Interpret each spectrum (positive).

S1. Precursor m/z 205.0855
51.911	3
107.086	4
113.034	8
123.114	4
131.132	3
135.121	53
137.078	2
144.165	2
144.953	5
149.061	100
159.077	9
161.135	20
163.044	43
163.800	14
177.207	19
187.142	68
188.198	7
Tentative composition C12H13O3+. Some main peaks are unassigned, so the spectrum may be mixed. Elutes at 16.6 min.

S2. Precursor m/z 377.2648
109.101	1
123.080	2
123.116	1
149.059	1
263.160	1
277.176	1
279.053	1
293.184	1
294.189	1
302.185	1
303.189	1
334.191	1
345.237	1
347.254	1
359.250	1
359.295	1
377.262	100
Formula candidates: C18H37N2O6+ (79% of fragment height). Precursor loses CH2O to 347.254, CH4O to 345.237. By mass alone: 109.101 C8H13+. Elutes at 16.6 min.

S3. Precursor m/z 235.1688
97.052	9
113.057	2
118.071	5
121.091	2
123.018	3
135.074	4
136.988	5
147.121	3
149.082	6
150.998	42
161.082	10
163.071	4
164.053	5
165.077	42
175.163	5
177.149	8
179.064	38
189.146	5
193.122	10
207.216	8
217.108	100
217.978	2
Composition C15H23O2+; not identified further. A better scan would help confirm this. Some main peaks are unassigned, so the spectrum may be mixed. Elutes at 16.3 min.

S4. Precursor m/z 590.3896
147.017	4
165.044	6
191.030	6
209.057	11
211.134	2
233.162	5
235.041	28
253.089	5
277.223	31
279.120	14	C15H19O5+
297.098	4	C14H17O7+
303.300	3
321.214	25
323.162	4	C21H23O3+
341.177	3
365.198	3
367.257	2
385.227	2
429.310	2
461.239	83	C22H37O10+
573.410	100
Composition C30H56NO10+; not identified further. A better scan would help confirm this. Elutes at 16.9 min.

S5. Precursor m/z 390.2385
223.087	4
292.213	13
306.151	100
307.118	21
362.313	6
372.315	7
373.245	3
Composition C21H32N3O4+; not identified further. A better scan would help confirm this. Some main peaks are unassigned, so the spectrum may be mixed. Elutes at 16.5 min.

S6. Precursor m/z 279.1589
95.085	3
109.101	3
121.101	3
123.067	8
123.116	2
149.023	100	C8H5O3+
153.091	3
156.044	3
181.121	2
195.137	2
223.167	2
248.094	2
261.220	5
Likely formula C16H22O4 ([M+H]+, ion C16H23O4+). Class: Benzene and substituted derivatives. Elutes at 16.9 min.
Possible structures for C16H22O4 [M+H]+ (probability): Dibutyl phthalate, CCCCOC(=O)c1ccccc1C(=O)OCCCC (0.30) | Diisobutyl phthalate, CC(C)COC(=O)c1ccccc1C(=O)OCC(C)C (0.07) | MEHP, CCCCC(CC)COC(=O)c1ccccc1C(=O)O (0.05) | none of these (0.58)

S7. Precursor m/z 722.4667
175.032	3
191.027	8
209.076	4
233.157	11
235.061	38
255.117	5	C20H15+
259.159	3
275.272	3
277.187	45
279.093	19
299.203	7
303.230	4	C20H31O2+
321.210	26
323.156	10
343.224	3
365.267	3
367.210	6	C20H31O6+
411.235	7
455.276	4
593.367	29	C33H53O9+
704.882	13
705.513	100
Composition C36H68NO13+; not identified further. A better scan would help confirm this. Elutes at 16.0 min.

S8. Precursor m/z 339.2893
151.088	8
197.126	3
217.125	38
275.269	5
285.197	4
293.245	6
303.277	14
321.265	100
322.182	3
Composition C21H39O3+; not identified further. A better scan would help confirm this. Some main peaks are unassigned, so the spectrum may be mixed. Elutes at 16.7 min.

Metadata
Organism or sample type: Homo sapiens
MS platform: LTQ Orbitrap Velos
Material: primary lung fibroblasts
Treatment: icMERS-CoV infection
Time: 0 h
Method: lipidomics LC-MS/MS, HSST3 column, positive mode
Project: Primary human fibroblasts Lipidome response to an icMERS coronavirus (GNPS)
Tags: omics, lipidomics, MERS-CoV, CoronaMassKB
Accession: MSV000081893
